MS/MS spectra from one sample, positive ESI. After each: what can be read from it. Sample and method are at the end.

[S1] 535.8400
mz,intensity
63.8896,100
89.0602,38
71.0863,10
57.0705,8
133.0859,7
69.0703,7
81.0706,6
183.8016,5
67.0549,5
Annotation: Reads as inorganic or metal-containing ion. A better scan would help confirm this. Estimated probability 0.72. RT = 10.6 min

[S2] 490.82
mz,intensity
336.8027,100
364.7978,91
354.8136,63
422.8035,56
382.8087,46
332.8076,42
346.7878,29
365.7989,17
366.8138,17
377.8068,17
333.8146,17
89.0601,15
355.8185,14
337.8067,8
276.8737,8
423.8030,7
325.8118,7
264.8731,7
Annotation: Reads as inorganic or metal-containing ion. Estimated probability 0.80. RT = 10.6 min

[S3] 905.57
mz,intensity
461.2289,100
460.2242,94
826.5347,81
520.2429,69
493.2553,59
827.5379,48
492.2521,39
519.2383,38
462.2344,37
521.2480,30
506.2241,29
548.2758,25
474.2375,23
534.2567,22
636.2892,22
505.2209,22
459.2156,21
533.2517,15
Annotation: Best ion formula, uncertain: C55H75N4O7+. The selected precursor is its M+2 isotope peak. Estimated probability 0.63. RT = 10.6 min

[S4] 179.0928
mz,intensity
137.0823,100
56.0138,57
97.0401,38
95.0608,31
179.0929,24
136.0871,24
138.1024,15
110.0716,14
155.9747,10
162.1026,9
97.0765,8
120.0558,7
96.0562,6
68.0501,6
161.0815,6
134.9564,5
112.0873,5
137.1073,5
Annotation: Small ions: 136.0871 C7H10N3+, 120.0558 C6H6N3+, 97.0765 C5H9N2+, 97.0401 C4H5N2O+, 95.0608 C5H7N2+, 68.0501 C4H6N+, 56.0138 C2H2NO+. RT = 10.6 min

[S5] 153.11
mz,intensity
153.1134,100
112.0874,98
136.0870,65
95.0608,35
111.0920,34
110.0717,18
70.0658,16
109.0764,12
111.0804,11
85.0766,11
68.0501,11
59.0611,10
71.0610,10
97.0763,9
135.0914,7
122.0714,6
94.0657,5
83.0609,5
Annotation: Small ions: 85.0766 C4H9N2+, 71.0610 C3H7N2+, 70.0658 C4H8N+, 59.0611 C2H7N2+. Possible markers: 70.0658 (proline immonium). RT = 10.6 min

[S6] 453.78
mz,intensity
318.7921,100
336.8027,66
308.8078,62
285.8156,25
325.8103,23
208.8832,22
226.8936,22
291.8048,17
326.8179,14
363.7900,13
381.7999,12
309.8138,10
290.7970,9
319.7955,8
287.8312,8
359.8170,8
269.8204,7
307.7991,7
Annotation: Reads as inorganic or metal-containing ion. Estimated probability 0.80. RT = 10.6 min

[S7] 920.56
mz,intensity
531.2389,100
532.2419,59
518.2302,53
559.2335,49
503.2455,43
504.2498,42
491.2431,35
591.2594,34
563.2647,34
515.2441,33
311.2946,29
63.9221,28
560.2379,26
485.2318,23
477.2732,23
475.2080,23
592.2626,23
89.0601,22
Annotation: C55H75N4O8+; most likely C55H74N4O8 as [M+H]+. No structure assigned. The selected precursor is its M+1 isotope peak. Estimated probability 0.76. RT = 10.6 min

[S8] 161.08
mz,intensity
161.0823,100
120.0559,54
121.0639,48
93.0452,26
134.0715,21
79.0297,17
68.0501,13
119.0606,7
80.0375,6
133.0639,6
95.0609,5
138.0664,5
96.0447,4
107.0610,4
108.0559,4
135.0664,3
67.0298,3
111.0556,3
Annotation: Small ions: 108.0559 C5H6N3+, 107.0610 C6H7N2+, 95.0609 C5H7N2+, 93.0452 C5H5N2+, 79.0297 C4H3N2+, 68.0501 C4H6N+, 67.0298 C3H3N2+. RT = 10.6 min

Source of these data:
Organism: Euphorbiaceae
Instrument: Q-Exactive Plus
Preparation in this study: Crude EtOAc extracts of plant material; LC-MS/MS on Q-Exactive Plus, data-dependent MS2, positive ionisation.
Run details: material: plant crude extract; setting: New Caledonia; extract: ethyl acetate; method: Q-Exactive Plus, ddMS2, positive mode
Title: New Caledonian Euphorbiaceae part2
